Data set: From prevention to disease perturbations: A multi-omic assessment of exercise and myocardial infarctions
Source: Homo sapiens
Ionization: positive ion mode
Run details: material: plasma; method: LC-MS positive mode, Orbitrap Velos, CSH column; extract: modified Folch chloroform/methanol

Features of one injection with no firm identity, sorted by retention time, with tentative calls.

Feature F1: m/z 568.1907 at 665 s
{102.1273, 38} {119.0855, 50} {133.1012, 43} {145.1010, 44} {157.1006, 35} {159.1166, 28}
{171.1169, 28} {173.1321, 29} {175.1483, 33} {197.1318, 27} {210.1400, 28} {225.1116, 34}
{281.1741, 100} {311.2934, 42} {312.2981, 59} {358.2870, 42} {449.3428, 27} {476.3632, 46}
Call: Likely siloxane background ion. A better scan would help confirm this. (p = 0.93)

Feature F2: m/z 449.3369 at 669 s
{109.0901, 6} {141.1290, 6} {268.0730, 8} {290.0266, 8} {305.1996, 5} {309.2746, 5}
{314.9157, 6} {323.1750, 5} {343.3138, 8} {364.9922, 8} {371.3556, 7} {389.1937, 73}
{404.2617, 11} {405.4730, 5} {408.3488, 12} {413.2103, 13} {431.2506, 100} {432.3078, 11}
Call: Best ion formula, uncertain: C26H45N2O4+. A better scan would help confirm this. Some main peaks are unassigned, so the spectrum may be mixed.

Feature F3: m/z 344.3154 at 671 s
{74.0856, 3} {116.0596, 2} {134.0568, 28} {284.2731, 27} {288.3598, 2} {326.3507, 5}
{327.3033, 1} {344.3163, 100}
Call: Composition C20H42NO3+; not identified further. A better scan would help confirm this.
